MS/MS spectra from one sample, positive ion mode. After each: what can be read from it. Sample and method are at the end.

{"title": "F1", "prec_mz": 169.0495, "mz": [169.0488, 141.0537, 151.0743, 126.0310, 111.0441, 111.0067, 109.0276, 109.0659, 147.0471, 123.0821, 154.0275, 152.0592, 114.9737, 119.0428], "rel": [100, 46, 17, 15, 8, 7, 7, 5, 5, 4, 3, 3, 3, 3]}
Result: Ion C8H9O4+, likely [M+H]+ of C8H8O4; structure open. Estimated probability 0.88. Eluted at 1.6 min.
Peaks:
  169.0488 precursor
  141.0537 C7H9O3+ loss of CO
  126.0310 C6H6O3+•
  111.0441 C6H7O2+ loss of C2H2O2
  111.0067 C5H3O3+ loss of C3H6O
  109.0276 C6H5O2+ loss of C2H4O2
Candidates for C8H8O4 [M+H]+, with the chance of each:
  3-methoxy-5-methylcyclohex-5-ene-1,2,4-trione, COC1C(=O)C(=O)C=C(C)C1=O: 0.08
  2,6-Dimethoxyquinone, COC1=CC(=O)C=C(OC)C1=O: 0.08
  4-hydroxy-5-methoxy-6-oxocyclohexa-2,4-diene-1-carbaldehyde, COC1=C(O)C=CC(C=O)C1=O: 0.06
  (2-hydroxy-3-methoxyphenyl) formate, COc1cccc(OC=O)c1O: 0.03
  other: 0.75

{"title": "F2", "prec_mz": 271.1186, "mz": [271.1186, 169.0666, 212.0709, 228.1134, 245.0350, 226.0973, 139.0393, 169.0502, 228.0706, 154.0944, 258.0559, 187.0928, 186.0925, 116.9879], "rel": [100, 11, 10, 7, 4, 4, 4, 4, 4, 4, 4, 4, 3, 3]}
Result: Losses from the precursor: HNCO to 228.1134, CH3NO to 226.0973. Fragments with one fitting formula: 139.0393 C7H7O3+. Eluted at 1.7 min.

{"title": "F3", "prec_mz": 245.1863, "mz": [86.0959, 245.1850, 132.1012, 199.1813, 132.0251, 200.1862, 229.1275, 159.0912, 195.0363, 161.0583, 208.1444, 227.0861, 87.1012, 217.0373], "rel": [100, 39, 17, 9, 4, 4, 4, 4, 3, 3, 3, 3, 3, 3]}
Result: Ion C12H25N2O3+, likely [M+H]+ of C12H24N2O3; structure open. Class: Carboxylic acids and derivatives. This scan alone may not settle the call. Estimated probability 0.84. Eluted at 1.7 min.
Peaks:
  245.1850 precursor
  199.1813 C11H23N2O+ loss of CH2O2
  132.1012 C6H14NO2+ loss of C6H11NO
  86.0959 C5H12N+ loss of C7H13NO3
Candidates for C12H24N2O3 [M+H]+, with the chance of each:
  Leucylleucine, CC(C)CC(N)C(=O)NC(CC(C)C)C(=O)O: 0.09
  H-Leu-Ile-OH, CCC(C)C(NC(=O)C(N)CC(C)C)C(=O)O: 0.09
  H-Ile-Leu-OH, CCC(C)C(N)C(=O)NC(CC(C)C)C(=O)O: 0.04
  Isoleucylisoleucine, CCC(C)C(N)C(=O)NC(C(=O)O)C(C)CC: 0.03
  other: 0.75

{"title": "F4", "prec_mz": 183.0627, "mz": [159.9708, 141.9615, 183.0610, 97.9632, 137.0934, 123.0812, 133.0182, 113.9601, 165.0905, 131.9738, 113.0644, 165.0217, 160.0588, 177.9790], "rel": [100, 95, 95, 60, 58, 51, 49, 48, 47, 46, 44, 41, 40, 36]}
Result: Reads as inorganic or metal-containing ion. This scan alone may not settle the call. Estimated probability 0.78. Eluted at 1.7 min.

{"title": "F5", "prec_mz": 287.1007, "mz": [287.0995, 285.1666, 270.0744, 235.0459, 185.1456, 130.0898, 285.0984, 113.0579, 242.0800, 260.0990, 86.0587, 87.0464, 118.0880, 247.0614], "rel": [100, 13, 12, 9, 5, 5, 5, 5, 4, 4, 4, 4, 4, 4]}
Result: Best ion formula, uncertain: C13H16N2NaO4+. This scan alone may not settle the call. Eluted at 1.7 min.

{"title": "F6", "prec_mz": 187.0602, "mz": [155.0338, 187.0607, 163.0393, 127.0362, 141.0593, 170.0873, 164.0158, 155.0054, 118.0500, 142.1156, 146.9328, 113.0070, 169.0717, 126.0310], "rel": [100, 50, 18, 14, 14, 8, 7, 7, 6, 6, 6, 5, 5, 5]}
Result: Ion C8H11O5+, likely [M+H]+ of C8H10O5; structure open. Estimated probability 0.71. Eluted at 1.7 min.
Peaks:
  187.0607 precursor
  155.0338 C7H7O4+ loss of CH4O
Candidates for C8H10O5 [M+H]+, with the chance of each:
  methyl 5-hydroxy-4,5-dimethyl-2-oxofuran-3-carboxylate, COC(=O)C1=C(C)C(C)(O)OC1=O: 0.04
  COC1OCC(O)C2OC(=O)C=C12: 0.04
  5,6-dimethoxybenzene-1,2,4-triol, COc1c(O)cc(O)c(O)c1OC: 0.03
  other: 0.89

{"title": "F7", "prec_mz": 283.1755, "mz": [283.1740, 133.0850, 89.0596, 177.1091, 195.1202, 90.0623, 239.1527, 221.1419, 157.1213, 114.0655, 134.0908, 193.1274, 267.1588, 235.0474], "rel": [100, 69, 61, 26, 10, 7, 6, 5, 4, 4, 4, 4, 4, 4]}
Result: Tentatively Hexaethylene glycol, OCCOCCOCCOCCOCCOCCO (C12H26O7, [M+H]+). This scan alone may not settle the call. Estimated probability 0.54. Eluted at 1.8 min.
Peaks:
  283.1740 precursor
  157.1213 C9H17O2+ loss of C3H10O5
  133.0850 C6H13O3+ loss of C6H14O4
  89.0596 C4H9O2+ loss of C8H18O5
Candidates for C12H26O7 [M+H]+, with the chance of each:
  Hexaethylene glycol, OCCOCCOCCOCCOCCOCCO: 0.54
  other: 0.46

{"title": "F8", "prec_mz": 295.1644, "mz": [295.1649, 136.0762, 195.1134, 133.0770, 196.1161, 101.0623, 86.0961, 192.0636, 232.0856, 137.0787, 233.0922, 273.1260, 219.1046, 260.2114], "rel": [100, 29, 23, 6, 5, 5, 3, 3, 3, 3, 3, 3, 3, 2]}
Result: Ion C15H23N2O4+, likely [M+H]+ of C15H22N2O4; structure open. Estimated probability 0.80. Eluted at 1.9 min.
Peaks:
  295.1649 precursor
  233.0922 C12H13N2O3+ loss of C3H10O
  195.1134 C10H15N2O2+ loss of C5H8O2
  136.0762 C8H10NO+ loss of C7H13NO3
  86.0961 C5H12N+

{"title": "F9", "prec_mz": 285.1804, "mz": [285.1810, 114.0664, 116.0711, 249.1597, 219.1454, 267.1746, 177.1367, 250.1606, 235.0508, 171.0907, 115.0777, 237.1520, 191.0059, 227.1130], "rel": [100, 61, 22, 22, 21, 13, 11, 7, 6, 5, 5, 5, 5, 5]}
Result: Losses from the precursor: 2 H2O to 249.1597. Fragments with one fitting formula: 116.0711 C5H10NO2+. Eluted at 1.9 min.

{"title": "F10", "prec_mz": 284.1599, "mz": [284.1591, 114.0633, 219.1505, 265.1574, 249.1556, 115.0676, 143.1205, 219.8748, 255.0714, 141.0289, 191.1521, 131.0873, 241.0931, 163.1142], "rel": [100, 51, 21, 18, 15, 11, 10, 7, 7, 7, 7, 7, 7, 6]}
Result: Fragments with one fitting formula: 141.0289 C5H5N2O3+. Eluted at 1.9 min.

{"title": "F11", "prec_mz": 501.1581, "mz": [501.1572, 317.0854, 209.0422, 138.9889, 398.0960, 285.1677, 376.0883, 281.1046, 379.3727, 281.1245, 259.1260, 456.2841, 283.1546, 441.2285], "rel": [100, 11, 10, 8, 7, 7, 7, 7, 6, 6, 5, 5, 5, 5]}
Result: Best ion formula, uncertain: C20H30NaO13+. This scan alone may not settle the call. Eluted at 1.9 min.

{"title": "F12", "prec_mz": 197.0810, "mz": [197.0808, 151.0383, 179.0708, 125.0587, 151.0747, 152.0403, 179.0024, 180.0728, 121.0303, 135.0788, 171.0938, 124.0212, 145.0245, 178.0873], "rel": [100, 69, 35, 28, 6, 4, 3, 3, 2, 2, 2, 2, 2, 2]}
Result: Ion C10H13O4+, likely [M+H]+ of C10H12O4; structure open. This scan alone may not settle the call. Estimated probability 0.91. Eluted at 2.0 min.
Peaks:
  197.0808 precursor
  179.0708 C10H11O3+ loss of H2O
  151.0747 C9H11O2+ loss of CH2O2
  151.0383 C8H7O3+ loss of C2H6O
  125.0587 C7H9O2+ loss of C3H4O2
Candidates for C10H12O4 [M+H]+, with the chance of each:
  beta-Hydroxypropiovanillone, COc1cc(C(=O)CCO)ccc1O: 0.31
  Ethyl vanillate, CCOC(=O)c1ccc(O)c(OC)c1: 0.07
  2,4'-dihydroxy-3'-methoxypropiophenone, COc1cc(C(=O)C(C)O)ccc1O: 0.03
  other: 0.59

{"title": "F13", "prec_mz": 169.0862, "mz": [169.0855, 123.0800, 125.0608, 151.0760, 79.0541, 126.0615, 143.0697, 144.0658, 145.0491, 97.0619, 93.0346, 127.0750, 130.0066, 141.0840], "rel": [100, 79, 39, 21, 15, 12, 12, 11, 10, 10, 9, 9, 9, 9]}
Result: Ion C9H13O3+, likely [M+H]+ of C9H12O3; structure open. Estimated probability 0.85. Eluted at 2.0 min.
Peaks:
  169.0855 precursor
  151.0760 C9H11O2+ loss of H2O
  143.0697 C7H11O3+ loss of C2H2
  127.0750 C7H11O2+ loss of C2H2O
  123.0800 C8H11O+ loss of CH2O2
  79.0541 C6H7+ loss of C3H6O3
Candidates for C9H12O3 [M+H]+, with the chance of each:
  3-hydroxy-1,3,4,4a,5,6-hexahydroisochromen-7-one, O=C1C=C2COC(O)CC2CC1: 0.11
  5-methyl-3-(2-methylprop-2-enoyl)oxolan-2-one, C=C(C)C(=O)C1CC(C)OC1=O: 0.04
  other: 0.85

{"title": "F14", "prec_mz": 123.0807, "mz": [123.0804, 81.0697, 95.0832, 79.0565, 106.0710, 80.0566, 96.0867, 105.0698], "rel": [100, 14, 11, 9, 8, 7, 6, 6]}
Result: Ion formula C8H11O+; adduct and structure open. Possibly formed in the source. Eluted at 2.0 min.

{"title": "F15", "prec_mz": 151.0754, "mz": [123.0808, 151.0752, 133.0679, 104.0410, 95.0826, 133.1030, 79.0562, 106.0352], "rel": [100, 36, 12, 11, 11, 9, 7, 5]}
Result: Ion C9H11O2+, likely [M+H]+ of C9H10O2; structure open. This scan alone may not settle the call. Estimated probability 0.80. Eluted at 2.0 min.
Peaks:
  151.0752 precursor
  123.0808 C8H11O+ loss of CO
Candidates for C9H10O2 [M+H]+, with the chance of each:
  2-Ethyl-4-(2-furanyl)-2-propenal, CCC(C=O)=Cc1ccco1: 0.32
  bicyclo[4.1.0]hept-3-ene-1,6-dicarbaldehyde, O=CC12CC=CCC1(C=O)C2: 0.11
  3-oxotricyclo[3.3.0.02,8]octane-1-carbaldehyde, O=CC12C3CCC1C2C(=O)C3: 0.05
  other: 0.52

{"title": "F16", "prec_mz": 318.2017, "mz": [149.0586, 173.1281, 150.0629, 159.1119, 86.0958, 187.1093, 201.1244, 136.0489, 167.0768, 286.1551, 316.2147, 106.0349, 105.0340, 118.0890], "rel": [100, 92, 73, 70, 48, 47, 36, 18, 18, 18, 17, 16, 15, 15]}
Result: Best ion formula, uncertain: C14H28N3O5+. This scan alone may not settle the call. Estimated probability 0.78. Eluted at 2.0 min.
Peaks:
  201.1244 C9H17N2O3+ loss of C5H11NO2
  187.1093 C11H13N3+•
  173.1281 C8H17N2O2+ loss of C6H11NO3
  159.1119 C7H15N2O2+ loss of C7H13NO3
  149.0586 C7H7N3O+•
  105.0340 C7H5O+
  86.0958 C5H12N+
Candidates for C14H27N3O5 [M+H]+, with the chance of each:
  Ser-Val-Ile, CCC(C)C(NC(=O)C(NC(=O)C(N)CO)C(C)C)C(=O)O: 0.14
  Ser-Ile-Val, CCC(C)C(NC(=O)C(N)CO)C(=O)NC(C(=O)O)C(C)C: 0.08
  Ser-Leu-Val, CC(C)CC(NC(=O)C(N)CO)C(=O)NC(C(=O)O)C(C)C: 0.04
  Ser-Val-Leu, CC(C)CC(NC(=O)C(NC(=O)C(N)CO)C(C)C)C(=O)O: 0.04
  Leu-Ser-Val, CC(C)CC(N)C(=O)NC(CO)C(=O)NC(C(=O)O)C(C)C: 0.04
  other: 0.66

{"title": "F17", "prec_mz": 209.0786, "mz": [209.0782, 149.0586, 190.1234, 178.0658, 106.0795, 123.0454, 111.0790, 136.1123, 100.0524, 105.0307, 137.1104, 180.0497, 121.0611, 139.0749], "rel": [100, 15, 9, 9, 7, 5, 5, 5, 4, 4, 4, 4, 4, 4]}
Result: Best ion formula, uncertain: C9H14NaO4+. This scan alone may not settle the call. Eluted at 2.0 min.

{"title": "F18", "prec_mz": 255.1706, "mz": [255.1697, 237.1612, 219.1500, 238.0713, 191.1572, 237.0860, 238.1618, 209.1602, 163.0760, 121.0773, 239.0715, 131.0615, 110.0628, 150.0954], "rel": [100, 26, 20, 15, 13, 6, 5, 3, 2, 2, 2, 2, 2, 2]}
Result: Best ion formula, uncertain: C13H23N2O3+. Eluted at 2.0 min.

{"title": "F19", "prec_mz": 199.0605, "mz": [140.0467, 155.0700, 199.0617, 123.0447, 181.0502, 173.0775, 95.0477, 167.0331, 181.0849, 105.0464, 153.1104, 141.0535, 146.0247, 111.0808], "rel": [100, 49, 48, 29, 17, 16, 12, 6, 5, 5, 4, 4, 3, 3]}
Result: [M+H]+ of C9H10O5, probably Syringic acid, COc1cc(C(=O)O)cc(OC)c1O. Estimated probability 0.79. Eluted at 2.1 min.
Peaks:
  199.0617 precursor
  181.0502 C9H9O4+ loss of H2O
  167.0331 C8H7O4+ loss of CH4O
  155.0700 C8H11O3+ loss of CO2
  140.0467 C7H8O3+•
  123.0447 C7H7O2+ loss of C2H4O3
Candidates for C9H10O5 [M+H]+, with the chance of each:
  Syringic acid, COc1cc(C(=O)O)cc(OC)c1O: 0.79
  other: 0.21

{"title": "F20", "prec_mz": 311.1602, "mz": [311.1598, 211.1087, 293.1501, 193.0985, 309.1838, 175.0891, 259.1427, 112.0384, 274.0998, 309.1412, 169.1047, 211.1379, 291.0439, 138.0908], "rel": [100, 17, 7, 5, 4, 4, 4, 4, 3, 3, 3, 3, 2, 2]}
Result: Losses from the precursor: H2O to 293.1501. Formula candidates: C15H23N2O5+, score 0.66. If right, neutral C15H22N2O5, [M+H]+. Under C15H23N2O5+: peaks explained: 293.1501 C15H21N2O4+, 211.1087 C10H15N2O3+, 138.0908 C8H12NO+, 112.0384 C5H6NO2+. Eluted at 2.1 min.

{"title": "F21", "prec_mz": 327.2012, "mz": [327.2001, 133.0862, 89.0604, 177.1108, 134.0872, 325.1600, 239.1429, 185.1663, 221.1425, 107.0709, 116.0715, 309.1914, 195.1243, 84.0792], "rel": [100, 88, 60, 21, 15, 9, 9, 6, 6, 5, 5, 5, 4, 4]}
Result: Tentatively heptaethylene glycol, OCCOCCOCCOCCOCCOCCOCCO (C14H30O8, [M+H]+). Class: Organooxygen compounds. This scan alone may not settle the call. Estimated probability 0.54. Eluted at 2.1 min.
Peaks:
  327.2001 precursor
  309.1914 C14H29O7+ loss of H2O
  133.0862 C6H13O3+ loss of C8H18O5
  107.0709 C4H11O3+
  89.0604 C4H9O2+
Candidates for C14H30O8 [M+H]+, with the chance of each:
  heptaethylene glycol, OCCOCCOCCOCCOCCOCCOCCO: 0.54
  other: 0.46

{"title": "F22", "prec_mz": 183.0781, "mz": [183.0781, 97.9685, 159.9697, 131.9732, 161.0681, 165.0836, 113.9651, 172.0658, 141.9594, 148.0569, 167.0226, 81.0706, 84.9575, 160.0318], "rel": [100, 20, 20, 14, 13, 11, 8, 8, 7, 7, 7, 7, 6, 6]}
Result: Best ion formula, uncertain: C6H16O4P+. The call may need more than this one scan. Eluted at 2.1 min.

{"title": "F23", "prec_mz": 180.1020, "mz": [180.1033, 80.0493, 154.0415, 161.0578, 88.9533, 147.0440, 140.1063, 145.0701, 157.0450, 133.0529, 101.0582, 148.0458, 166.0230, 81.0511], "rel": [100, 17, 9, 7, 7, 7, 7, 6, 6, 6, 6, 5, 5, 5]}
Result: Ion C10H14NO2+, likely [M+H]+ of C10H13NO2; structure open. Eluted at 2.1 min.

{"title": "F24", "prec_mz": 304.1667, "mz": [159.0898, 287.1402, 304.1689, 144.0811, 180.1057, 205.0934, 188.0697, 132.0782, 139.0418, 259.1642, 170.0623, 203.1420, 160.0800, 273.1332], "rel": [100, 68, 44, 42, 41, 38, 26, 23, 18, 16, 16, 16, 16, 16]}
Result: Best ion formula, uncertain: C16H22N3O3+. Class: Carboxylic acids and derivatives. Estimated probability 0.58. Eluted at 2.1 min.
Peaks:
  304.1689 precursor
  287.1402 C16H19N2O3+ loss of NH3
  203.1420 C14H19O+ loss of C2H3N3O2
  188.0697 C11H10NO2+ loss of C5H12N2O
  144.0811 C10H10N+ loss of C6H12N2O3
Candidates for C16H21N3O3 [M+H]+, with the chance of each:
  tryptophylvaline, CC(C)C(NC(=O)C(N)Cc1c[nH]c2ccccc12)C(=O)O: 0.21
  2-(2-aminopentanoylamino)-3-(1H-indol-3-yl)propanoic acid, CCCC(N)C(=O)NC(Cc1c[nH]c2ccccc12)C(=O)O: 0.06
  CCCC(NC(=O)C(N)Cc1c[nH]c2ccccc12)C(=O)O (in silico): 0.04
  Val-trp, CC(C)C(N)C(=O)NC(Cc1c[nH]c2ccccc12)C(=O)O: 0.03
  other: 0.66

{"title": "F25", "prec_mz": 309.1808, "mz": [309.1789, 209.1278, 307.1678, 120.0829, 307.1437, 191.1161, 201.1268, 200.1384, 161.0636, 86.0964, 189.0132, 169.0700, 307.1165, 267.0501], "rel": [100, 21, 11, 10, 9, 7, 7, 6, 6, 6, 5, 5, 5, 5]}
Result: Best ion formula, uncertain: C16H25N2O4+. Eluted at 2.1 min.

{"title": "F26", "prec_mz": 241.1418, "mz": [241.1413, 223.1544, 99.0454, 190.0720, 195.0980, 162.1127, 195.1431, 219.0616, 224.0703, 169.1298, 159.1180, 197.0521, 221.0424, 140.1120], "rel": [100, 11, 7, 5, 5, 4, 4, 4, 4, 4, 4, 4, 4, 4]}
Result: Fragments with one fitting formula: 162.1127 C7H16NO3+. Eluted at 2.2 min.

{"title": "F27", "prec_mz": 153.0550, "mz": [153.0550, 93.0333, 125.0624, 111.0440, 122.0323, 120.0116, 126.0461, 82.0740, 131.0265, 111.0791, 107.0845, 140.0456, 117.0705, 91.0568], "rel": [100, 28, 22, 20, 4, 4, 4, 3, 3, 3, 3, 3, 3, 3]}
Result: Ion formula C8H9O3+; adduct and structure open. This scan alone may not settle the call. Eluted at 2.2 min.

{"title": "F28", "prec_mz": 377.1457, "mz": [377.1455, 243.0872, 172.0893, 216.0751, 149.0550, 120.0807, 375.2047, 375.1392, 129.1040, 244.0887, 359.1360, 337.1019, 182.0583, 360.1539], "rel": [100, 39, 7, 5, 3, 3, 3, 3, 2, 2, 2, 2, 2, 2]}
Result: Tentatively Riboflavin, Cc1cc2nc3c(=O)[nH]c(=O)nc-3n(CC(O)C(O)C(O)CO)c2cc1C (C17H20N4O6, [M+H]+). Estimated probability 0.58. Eluted at 2.3 min.
Peaks:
  377.1455 precursor
  359.1360 C17H19N4O5+ loss of H2O
  216.0751 C8H12N2O5+•
  149.0550 C4H9N2O4+
  120.0807 C8H10N+
Candidates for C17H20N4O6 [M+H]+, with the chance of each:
  Riboflavin, Cc1cc2nc3c(=O)[nH]c(=O)nc-3n(CC(O)C(O)C(O)CO)c2cc1C: 0.58
  Cc1ccc2c(nc3c(=O)[nH]c(=O)nc-3n2CC(O)C(O)C(O)CO)c1C: 0.08
  other: 0.34

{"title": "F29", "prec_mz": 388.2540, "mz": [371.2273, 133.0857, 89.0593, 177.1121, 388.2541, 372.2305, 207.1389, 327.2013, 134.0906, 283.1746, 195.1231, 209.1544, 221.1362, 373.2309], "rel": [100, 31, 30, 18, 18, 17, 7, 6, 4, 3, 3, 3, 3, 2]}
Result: [M+NH4]+ of C16H34O9, probably Octaethylene glycol, OCCOCCOCCOCCOCCOCCOCCOCCO. Estimated probability 0.89. Eluted at 2.3 min.
Peaks:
  388.2541 precursor
  371.2273 C16H35O9+ loss of NH3
  327.2013 C14H31O8+ loss of C2H7NO
  207.1389 C13H19O2+ loss of C3H19NO7
  177.1121 C8H17O4+
  133.0857 C6H13O3+
  89.0593 C4H9O2+
Candidates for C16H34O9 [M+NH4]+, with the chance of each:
  Octaethylene glycol, OCCOCCOCCOCCOCCOCCOCCOCCO: 0.89
  other: 0.11

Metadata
Species: Homo sapiens
Mass spectrometer: maXis
Study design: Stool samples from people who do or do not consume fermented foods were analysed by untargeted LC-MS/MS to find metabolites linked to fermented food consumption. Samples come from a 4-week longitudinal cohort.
Material: feces
Dataset: Danone fermentation study
